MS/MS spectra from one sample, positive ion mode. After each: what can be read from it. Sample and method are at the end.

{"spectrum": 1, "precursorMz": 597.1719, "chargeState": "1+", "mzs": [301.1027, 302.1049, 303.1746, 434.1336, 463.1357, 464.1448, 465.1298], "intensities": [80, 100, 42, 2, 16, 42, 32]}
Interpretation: Ion formula probably C27H31O15+. What was isolated is the M+2 isotope of that ion. Retention time: 46.2 min. Collision energy 35.

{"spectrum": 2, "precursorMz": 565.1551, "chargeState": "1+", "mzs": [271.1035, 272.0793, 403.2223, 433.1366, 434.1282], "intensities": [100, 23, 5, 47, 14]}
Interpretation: Ion formula probably C26H29O14+. This scan alone may not settle the call. (p = 0.77). Retention time: 46.1 min. Collision energy 35.
Peaks:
- 271.1035: C9H19O9+
Candidates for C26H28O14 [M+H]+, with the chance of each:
- Apiin, O=c1cc(-c2ccc(O)cc2)oc2cc(OC3OC(CO)C(O)C(O)C3OC3OCC(O)(CO)C3O)cc(O)c12 30%
- other 70%

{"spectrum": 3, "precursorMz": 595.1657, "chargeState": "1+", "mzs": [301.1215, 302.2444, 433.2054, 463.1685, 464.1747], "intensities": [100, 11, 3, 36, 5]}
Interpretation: Ion formula probably C27H31O15+. This scan alone may not settle the call. (p = 0.90). Retention time: 46.4 min. Collision energy 35.
Peaks:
- 301.1215: C21H17O2+

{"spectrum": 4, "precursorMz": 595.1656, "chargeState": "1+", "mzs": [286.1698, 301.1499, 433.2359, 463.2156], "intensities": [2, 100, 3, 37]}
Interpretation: The ion is C27H31O15+. This scan alone may not settle the call. Retention time: 46.5 min. Collision energy 35.

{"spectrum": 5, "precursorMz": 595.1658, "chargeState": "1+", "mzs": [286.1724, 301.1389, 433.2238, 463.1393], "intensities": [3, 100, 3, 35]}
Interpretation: The ion is C27H31O15+. This scan alone may not settle the call. Much of the strong signal is not assigned to this ion. Retention time: 46.4 min. Collision energy 35.

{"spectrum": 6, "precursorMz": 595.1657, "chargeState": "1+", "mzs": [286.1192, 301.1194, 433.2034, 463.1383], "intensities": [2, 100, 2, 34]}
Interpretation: Ion formula probably C27H31O15+. This scan alone may not settle the call. Retention time: 46.4 min. Collision energy 35.

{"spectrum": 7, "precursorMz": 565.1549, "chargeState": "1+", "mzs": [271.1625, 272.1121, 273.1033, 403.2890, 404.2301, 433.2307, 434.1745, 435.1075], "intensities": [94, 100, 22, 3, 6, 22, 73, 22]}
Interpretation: Ion formula probably C26H29O14+. This scan alone may not settle the call. Much of the strong signal is not assigned to this ion. Retention time: 46.2 min. Collision energy 35.

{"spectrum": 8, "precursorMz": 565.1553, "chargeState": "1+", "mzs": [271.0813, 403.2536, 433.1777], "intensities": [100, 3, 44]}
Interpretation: Ion formula probably C26H29O14+. This scan alone may not settle the call. (p = 0.89). Retention time: 46.4 min. Collision energy 35.
Peaks:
- 271.0813: C12H15O7+

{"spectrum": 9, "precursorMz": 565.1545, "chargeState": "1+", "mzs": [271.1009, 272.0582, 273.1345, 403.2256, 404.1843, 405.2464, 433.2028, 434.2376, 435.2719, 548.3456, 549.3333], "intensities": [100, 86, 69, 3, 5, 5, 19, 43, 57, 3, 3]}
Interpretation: Ion formula probably C26H29O14+. This scan alone may not settle the call. Much of the strong signal is not assigned to this ion. Retention time: 46.3 min. Collision energy 35.

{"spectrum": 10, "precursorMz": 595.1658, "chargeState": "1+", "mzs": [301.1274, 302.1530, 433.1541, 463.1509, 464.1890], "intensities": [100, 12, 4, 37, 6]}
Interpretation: Ion formula probably C27H31O15+. This scan alone may not settle the call. (p = 0.90). Retention time: 46.4 min. Collision energy 35.
Peaks:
- 301.1274: C14H21O7+

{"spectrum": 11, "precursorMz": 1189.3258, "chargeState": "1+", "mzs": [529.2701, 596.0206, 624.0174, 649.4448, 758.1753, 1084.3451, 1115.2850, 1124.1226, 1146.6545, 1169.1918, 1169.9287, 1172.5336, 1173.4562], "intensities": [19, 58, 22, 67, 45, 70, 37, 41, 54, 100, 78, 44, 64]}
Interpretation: Ion formula probably C54H61O30+. This scan alone may not settle the call. Much of the strong signal is not assigned to this ion. Retention time: 46.4 min. Collision energy 35.

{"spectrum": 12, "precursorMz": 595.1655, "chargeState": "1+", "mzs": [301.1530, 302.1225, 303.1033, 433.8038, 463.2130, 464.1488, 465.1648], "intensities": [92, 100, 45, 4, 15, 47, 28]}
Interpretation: Ion formula probably C27H31O15+. This scan alone may not settle the call. Retention time: 46.1 min. Collision energy 35.

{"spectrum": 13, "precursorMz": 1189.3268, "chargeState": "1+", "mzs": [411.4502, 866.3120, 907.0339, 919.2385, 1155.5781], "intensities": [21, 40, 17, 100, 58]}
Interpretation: Ion formula probably C54H61O30+. This scan alone may not settle the call. (p = 0.78). Retention time: 46.5 min. Collision energy 35.
Peaks:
- 866.3120: C48H50O15+•
- 907.0339: C35H23O29+
- 919.2385: C38H47O26+

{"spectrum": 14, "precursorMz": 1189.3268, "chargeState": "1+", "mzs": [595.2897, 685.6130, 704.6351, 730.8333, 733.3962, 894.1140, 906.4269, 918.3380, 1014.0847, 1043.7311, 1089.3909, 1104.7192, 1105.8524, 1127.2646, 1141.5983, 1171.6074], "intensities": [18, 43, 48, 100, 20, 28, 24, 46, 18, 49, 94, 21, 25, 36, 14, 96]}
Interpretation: Ion formula probably C54H61O30+. This scan alone may not settle the call. Much of the strong signal is not assigned to this ion. Retention time: 46.5 min. Collision energy 35.

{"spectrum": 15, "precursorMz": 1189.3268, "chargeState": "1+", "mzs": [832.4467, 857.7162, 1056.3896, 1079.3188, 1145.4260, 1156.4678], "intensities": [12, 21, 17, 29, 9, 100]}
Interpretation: Ion formula probably C54H61O30+. This scan alone may not settle the call. Much of the strong signal is not assigned to this ion. Retention time: 46.5 min. Collision energy 35.

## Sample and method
Listed for the study as a whole: Petroselinum crispum, blank sample
Acquired on: LTQ-FT (Thermo Fisher Scientific)
This injection: organism: Petroselinum crispum; cultivar: Paramount; treatment: cultivation shelf grown, 34S labeled
Project: LC-MS analysis of parsley
